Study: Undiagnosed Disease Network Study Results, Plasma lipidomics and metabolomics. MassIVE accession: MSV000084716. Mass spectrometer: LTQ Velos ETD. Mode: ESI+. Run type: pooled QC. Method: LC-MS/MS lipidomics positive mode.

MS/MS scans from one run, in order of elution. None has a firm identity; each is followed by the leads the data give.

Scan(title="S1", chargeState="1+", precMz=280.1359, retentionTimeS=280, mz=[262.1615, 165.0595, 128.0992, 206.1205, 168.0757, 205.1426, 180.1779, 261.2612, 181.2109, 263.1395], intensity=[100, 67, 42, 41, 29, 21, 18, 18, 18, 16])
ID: Ion formula C15H22NO2S+; adduct and structure open. This scan alone may not settle the call. Some main peaks are unassigned, so the spectrum may be mixed.

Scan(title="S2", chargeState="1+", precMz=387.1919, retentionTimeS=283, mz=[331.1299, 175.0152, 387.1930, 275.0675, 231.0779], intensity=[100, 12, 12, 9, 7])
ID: Ion formula probably C21H32KO4+. Another ion of the same compound would help confirm this. Confidence 0.54.
Peak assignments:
- 175.0152 C8H8KO2+
- 231.0779 C12H16KO2+
- 275.0675 C13H16KO4+
- 331.1299 C17H24KO4+ loss of C4H8
- 387.1930 C21H32KO4+ precursor

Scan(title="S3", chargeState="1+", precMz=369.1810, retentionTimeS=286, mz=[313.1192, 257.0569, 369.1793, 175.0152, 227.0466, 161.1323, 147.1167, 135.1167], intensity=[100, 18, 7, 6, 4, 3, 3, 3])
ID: Ion formula probably C21H25N2O4+. This scan alone may not settle the call.

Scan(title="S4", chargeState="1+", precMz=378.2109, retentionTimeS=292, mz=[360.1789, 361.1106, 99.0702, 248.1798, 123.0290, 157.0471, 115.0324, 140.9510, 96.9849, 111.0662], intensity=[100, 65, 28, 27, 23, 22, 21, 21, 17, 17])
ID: Ion formula probably C17H32NO8+. This scan alone may not settle the call. Some main peaks are unassigned, so the spectrum may be mixed.

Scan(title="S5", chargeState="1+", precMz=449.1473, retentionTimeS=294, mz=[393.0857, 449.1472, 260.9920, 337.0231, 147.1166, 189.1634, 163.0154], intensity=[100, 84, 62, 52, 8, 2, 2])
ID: Neutral losses: C4H8 to 393.0857. Small ions: 147.1166 C11H15+. Candidate ion formulas, none certain: C19H31O8P2+ 0.50; C24H27NaO5P+ 0.13.

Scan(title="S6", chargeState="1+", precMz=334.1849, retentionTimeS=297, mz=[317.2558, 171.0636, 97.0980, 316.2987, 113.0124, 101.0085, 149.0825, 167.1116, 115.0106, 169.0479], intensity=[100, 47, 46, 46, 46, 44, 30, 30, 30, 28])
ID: Ion formula C15H28NO7+; adduct and structure open. This scan alone may not settle the call. Some main peaks are unassigned, so the spectrum may be mixed.

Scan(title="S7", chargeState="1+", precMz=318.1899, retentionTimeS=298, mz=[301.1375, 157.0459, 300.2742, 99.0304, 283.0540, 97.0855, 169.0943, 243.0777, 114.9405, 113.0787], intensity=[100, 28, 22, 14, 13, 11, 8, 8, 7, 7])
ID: Ion formula C15H28NO6+; adduct and structure open. This scan alone may not settle the call. Some main peaks are unassigned, so the spectrum may be mixed.

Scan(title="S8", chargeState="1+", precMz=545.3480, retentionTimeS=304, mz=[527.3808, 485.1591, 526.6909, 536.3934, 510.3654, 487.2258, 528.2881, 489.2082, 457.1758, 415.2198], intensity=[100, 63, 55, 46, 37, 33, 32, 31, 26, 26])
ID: Ion formula probably C31H50N2O4P+. Another ion of the same compound would help confirm this. Some main peaks are unassigned, so the spectrum may be mixed.

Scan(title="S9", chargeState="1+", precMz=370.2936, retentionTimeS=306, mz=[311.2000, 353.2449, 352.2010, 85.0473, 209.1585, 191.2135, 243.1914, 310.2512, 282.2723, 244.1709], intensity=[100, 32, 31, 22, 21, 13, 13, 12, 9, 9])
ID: Ion formula probably C21H40NO4+. Some main peaks are unassigned, so the spectrum may be mixed.

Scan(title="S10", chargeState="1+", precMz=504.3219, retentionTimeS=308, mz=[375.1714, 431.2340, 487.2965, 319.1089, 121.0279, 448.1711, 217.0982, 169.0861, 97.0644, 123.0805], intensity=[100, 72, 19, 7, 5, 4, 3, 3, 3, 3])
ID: Ion formula probably C29H47NO4P+. Confidence 0.59.
Candidates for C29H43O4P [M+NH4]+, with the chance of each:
- CC(C)(C)c1cc2c(c(C(C)(C)C)c1)OP(=O)(O)Oc1c(cc(C(C)(C)C)cc1C(C)(C)C)C2 0.47
- none of these 0.53
Peak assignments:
- 319.1089 C17H20O4P+
- 375.1714 C21H28O4P+
- 431.2340 C25H36O4P+ loss of C4H11N
- 487.2965 C29H44O4P+ loss of NH3

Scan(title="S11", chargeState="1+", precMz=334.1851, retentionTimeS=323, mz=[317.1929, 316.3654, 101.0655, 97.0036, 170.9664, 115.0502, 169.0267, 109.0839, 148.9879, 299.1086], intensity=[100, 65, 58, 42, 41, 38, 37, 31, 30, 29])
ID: Ion formula C15H28NO7+; adduct and structure open. This scan alone may not settle the call. Some main peaks are unassigned, so the spectrum may be mixed.

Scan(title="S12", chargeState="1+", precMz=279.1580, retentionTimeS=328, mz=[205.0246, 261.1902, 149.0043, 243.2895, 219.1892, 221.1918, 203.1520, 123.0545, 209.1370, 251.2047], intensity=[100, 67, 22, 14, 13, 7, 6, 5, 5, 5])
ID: Ion formula C16H23O4+; adduct and structure open. This scan alone may not settle the call. Some main peaks are unassigned, so the spectrum may be mixed.

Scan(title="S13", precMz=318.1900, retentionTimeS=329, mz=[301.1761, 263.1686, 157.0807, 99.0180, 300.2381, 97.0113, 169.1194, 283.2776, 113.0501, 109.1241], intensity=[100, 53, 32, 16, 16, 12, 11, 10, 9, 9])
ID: Ion formula C15H28NO6+; adduct and structure open. This scan alone may not settle the call. Some main peaks are unassigned, so the spectrum may be mixed.

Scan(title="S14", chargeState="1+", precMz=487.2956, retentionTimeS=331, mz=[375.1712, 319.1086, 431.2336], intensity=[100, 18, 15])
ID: Tentatively CC(C)(C)c1cc2c(c(C(C)(C)C)c1)OP(=O)(O)Oc1c(cc(C(C)(C)C)cc1C(C)(C)C)C2 (C29H43O4P, [M+H]+). Confidence 0.54.
Candidates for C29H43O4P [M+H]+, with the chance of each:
- CC(C)(C)c1cc2c(c(C(C)(C)C)c1)OP(=O)(O)Oc1c(cc(C(C)(C)C)cc1C(C)(C)C)C2 0.54
- CC(C)(C)c1ccc2c(C(C)(C)C)c1Cc1c(C(C)(C)C)ccc(c1C(C)(C)C)OP(=O)(O)O2 0.04
- COP1(=O)Oc2c(cc(C(C)(C)C)cc2C(C)(C)C)-c2cc(C(C)(C)C)cc(C(C)(C)C)c2O1 0.04
- CC(C)(C)c1cc2c(c(C(C)(C)C)c1)Cc1c(cc(C(C)(C)C)cc1C(C)(C)C)OP(=O)(O)O2 0.04
- none of these 0.34
Peak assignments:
- 319.1086 C17H20O4P+
- 375.1712 C21H28O4P+
- 431.2336 C25H36O4P+ loss of C4H8

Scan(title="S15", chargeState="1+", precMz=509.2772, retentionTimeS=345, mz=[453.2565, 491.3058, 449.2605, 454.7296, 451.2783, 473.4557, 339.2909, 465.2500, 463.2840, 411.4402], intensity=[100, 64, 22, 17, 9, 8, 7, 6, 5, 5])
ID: Ion formula probably C29H43NaO4P+. Another ion of the same compound would help confirm this.

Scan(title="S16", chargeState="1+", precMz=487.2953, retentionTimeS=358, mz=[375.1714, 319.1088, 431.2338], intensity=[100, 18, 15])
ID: Tentatively CC(C)(C)c1cc2c(c(C(C)(C)C)c1)OP(=O)(O)Oc1c(cc(C(C)(C)C)cc1C(C)(C)C)C2 (C29H43O4P, [M+H]+). Confidence 0.54.
Candidates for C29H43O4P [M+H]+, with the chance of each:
- CC(C)(C)c1cc2c(c(C(C)(C)C)c1)OP(=O)(O)Oc1c(cc(C(C)(C)C)cc1C(C)(C)C)C2 0.54
- CC(C)(C)c1ccc2c(C(C)(C)C)c1Cc1c(C(C)(C)C)ccc(c1C(C)(C)C)OP(=O)(O)O2 0.04
- COP1(=O)Oc2c(cc(C(C)(C)C)cc2C(C)(C)C)-c2cc(C(C)(C)C)cc(C(C)(C)C)c2O1 0.04
- CC(C)(C)c1cc2c(c(C(C)(C)C)c1)Cc1c(cc(C(C)(C)C)cc1C(C)(C)C)OP(=O)(O)O2 0.04
- none of these 0.34
Peak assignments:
- 319.1088 C17H20O4P+
- 375.1714 C21H28O4P+
- 431.2338 C25H36O4P+ loss of C4H8

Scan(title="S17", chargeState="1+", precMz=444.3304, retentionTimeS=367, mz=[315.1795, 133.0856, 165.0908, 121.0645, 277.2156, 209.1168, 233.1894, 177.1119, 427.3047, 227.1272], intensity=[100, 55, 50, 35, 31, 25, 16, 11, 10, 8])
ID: [M+NH4]+ of C24H42O6, probably CC(C)(C)CC(C)(C)c1ccc(OCCOCCOCCOCCOCCO)cc1. Confidence 0.71.
Candidates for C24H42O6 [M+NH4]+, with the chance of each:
- CC(C)(C)CC(C)(C)c1ccc(OCCOCCOCCOCCOCCO)cc1 0.71
- CCCCCC(C)(C)c1ccc(OCCOCCOCCOCCOCCO)cc1 0.04
- none of these 0.25
Peak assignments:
- 121.0645 C8H9O+
- 165.0908 C10H13O2+
- 209.1168 C12H17O3+
- 227.1272 C12H19O4+
- 233.1894 C16H25O+ (*CCOc1ccc(C(C)(C)CC(C)(C)C)cc1)
- 315.1795 C16H27O6+ (*c1ccc(OCCOCCOCCOCCOCCO)cc1)
- 427.3047 C24H43O6+ loss of NH3

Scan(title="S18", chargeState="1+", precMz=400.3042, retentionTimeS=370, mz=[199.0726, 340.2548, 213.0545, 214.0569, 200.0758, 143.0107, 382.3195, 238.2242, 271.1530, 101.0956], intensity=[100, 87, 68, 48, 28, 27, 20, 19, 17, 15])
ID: Ion formula probably C22H42NO5+. This scan alone may not settle the call.

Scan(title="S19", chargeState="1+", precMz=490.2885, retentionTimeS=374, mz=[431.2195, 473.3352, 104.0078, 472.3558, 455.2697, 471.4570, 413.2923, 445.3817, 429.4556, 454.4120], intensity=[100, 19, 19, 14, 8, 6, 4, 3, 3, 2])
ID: Ion formula probably C22H46NNaO7P+.

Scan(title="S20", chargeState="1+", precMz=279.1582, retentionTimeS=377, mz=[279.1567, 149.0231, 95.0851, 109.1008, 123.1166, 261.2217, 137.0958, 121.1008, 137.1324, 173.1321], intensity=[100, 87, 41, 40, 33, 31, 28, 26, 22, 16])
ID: Ion C16H23O4+, likely [M+H]+ of C16H22O4; structure open. Class: Benzene and substituted derivatives. Confidence 0.93.
Candidates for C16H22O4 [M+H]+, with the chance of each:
- Dibutyl phthalate, CCCCOC(=O)c1ccccc1C(=O)OCCCC 0.30
- Diisobutyl phthalate, CC(C)COC(=O)c1ccccc1C(=O)OCC(C)C 0.10
- MEHP, CCCCC(CC)COC(=O)c1ccccc1C(=O)O 0.04
- none of these 0.56
Peak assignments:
- 95.0851 C7H11+
- 109.1008 C8H13+
- 121.1008 C9H13+
- 123.1166 C9H15+
- 137.0958 C9H13O+
- 137.1324 C10H17+
- 149.0231 C8H5O3+
- 173.1321 C13H17+
- 279.1567 C16H23O4+ precursor

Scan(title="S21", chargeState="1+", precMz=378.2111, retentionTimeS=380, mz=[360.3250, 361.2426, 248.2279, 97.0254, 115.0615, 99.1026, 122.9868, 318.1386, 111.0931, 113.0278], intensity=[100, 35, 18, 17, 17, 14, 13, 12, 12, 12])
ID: Unassigned.

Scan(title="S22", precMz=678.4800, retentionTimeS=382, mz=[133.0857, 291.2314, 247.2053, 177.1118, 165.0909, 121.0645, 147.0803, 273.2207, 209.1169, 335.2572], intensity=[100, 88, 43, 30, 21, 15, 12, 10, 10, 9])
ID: Small ions: 165.0909 C10H13O2+, 133.0857 C6H13O3+, 121.0645 C8H9O+. Candidate ion formulas, none certain: C41H64N3O5+ 0.11.

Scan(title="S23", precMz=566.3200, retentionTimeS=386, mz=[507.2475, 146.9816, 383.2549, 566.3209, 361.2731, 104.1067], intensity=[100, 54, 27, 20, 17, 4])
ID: Likely the lipid LPC 20:4 (C28H50NO7P, [M+Na]+). Confidence 0.85.
Peak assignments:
- 146.9816 C2H5NaO4P+
- 361.2731 C23H37O3+
- 507.2475 C25H41NaO7P+ loss of C3H9N
- 566.3209 C28H50NNaO7P+ precursor

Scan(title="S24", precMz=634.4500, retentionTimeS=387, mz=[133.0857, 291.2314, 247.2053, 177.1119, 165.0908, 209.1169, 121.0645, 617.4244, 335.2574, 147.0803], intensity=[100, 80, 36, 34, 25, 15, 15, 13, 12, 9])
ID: Tentatively Nonoxynol-9, CCCCCCCCCc1ccc(OCCOCCOCCOCCOCCOCCOCCOCCOCCO)cc1 (C33H60O10, [M+NH4]+). Confidence 0.52.
Candidates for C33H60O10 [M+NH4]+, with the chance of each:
- Nonoxynol-9, CCCCCCCCCc1ccc(OCCOCCOCCOCCOCCOCCOCCOCCOCCO)cc1 0.52
- CCC(C)CCC(CC)c1ccc(OCCOCCOCCOCCOCCOCCOCCOCCOCCO)cc1 0.07
- CCC(C)CC(C)(CC)c1ccc(OCCOCCOCCOCCOCCOCCOCCOCCOCCO)cc1 0.06
- CCCCCCC(C)(C)c1ccc(OCCOCCOCCOCCOCCOCCOCCOCCOCCO)cc1 0.05
- none of these 0.30
Peak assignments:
- 121.0645 C8H9O+
- 133.0857 C6H13O3+
- 147.0803 C10H11O+
- 165.0908 C10H13O2+
- 177.1119 C8H17O4+
- 209.1169 C12H17O3+
- 247.2053 C17H27O+
- 291.2314 C19H31O2+
- 335.2574 C21H35O3+
- 617.4244 C33H61O10+ loss of NH3

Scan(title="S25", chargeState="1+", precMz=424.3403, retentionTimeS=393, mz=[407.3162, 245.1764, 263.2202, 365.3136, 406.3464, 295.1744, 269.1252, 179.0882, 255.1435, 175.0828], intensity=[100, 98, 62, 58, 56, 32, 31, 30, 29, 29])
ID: Ion formula probably C25H46NO4+.

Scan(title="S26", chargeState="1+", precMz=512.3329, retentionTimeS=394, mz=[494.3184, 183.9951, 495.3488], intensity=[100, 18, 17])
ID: Ion formula probably C24H51NO8P+. Another ion of the same compound would help confirm this.

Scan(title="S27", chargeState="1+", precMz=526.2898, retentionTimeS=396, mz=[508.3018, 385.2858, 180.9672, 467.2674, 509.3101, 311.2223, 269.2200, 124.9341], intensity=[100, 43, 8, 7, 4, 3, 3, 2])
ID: Ion formula C30H36N7O2+; adduct and structure open. This scan alone may not settle the call. Some main peaks are unassigned, so the spectrum may be mixed.

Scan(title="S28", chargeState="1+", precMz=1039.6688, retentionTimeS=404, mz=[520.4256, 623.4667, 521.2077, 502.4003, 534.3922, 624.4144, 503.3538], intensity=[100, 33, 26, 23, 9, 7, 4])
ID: Ion formula probably C52H101N2O14P2+. This scan alone may not settle the call. Some main peaks are unassigned, so the spectrum may be mixed.

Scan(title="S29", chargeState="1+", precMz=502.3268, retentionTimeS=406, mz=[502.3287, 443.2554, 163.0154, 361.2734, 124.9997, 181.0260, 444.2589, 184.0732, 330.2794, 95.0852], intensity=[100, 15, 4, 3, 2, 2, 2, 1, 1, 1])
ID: Ion formula probably C26H49NO6P+. Confidence 0.88.
Peak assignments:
- 124.9997 C2H6O4P+
- 163.0154 C5H8O4P+
- 181.0260 C5H10O5P+
- 184.0732 C5H15NO4P+
- 330.2794 C22H36NO+
- 361.2734 C23H37O3+
- 443.2554 C23H40O6P+ loss of C3H9N
- 502.3287 C26H49NO6P+ precursor

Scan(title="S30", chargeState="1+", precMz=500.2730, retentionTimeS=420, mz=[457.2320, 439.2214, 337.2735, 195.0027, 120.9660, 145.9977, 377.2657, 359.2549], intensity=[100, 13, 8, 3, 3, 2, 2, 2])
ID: A weak lead: LPE 18:2, C23H44NO7P, [M+Na]+. Confidence 0.53.
Peak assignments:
- 337.2735 C21H37O3+
- 439.2214 C21H37NaO6P+ loss of C2H7NO
- 457.2320 C21H39NaO7P+ loss of C2H5N

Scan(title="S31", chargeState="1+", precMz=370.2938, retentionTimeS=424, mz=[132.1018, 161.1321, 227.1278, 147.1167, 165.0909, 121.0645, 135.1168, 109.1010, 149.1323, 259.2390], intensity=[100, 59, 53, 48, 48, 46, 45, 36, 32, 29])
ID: Ion formula probably C21H40NO4+. Confidence 0.83.
Peak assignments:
- 109.1010 C8H13+
- 121.0645 C8H9O+
- 132.1018 C6H14NO2+
- 135.1168 C10H15+
- 147.1167 C11H15+
- 149.1323 C11H17+
- 161.1321 C12H17+
- 165.0909 C10H13O2+
- 227.1278 C12H19O4+

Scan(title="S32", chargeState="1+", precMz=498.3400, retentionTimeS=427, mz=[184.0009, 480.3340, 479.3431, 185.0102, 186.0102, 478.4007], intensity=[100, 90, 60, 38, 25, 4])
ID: Ion formula probably C27H48NO7+. This scan alone may not settle the call.

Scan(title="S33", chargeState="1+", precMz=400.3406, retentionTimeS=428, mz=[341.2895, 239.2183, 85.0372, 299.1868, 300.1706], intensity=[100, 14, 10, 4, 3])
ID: Ion formula C23H46NO4+; adduct and structure open. This scan alone may not settle the call.

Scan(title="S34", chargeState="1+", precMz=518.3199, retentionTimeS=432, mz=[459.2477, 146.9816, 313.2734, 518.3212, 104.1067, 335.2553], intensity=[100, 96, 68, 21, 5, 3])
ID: A weak lead: LPC 16:0, C24H50NO7P, [M+Na]+. Confidence 0.64.
Peak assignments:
- 104.1067 C5H14NO+
- 146.9816 C2H5NaO4P+
- 313.2734 C19H37O3+
- 459.2477 C21H41NaO7P+ loss of C3H9N
- 518.3212 C24H50NNaO7P+ precursor
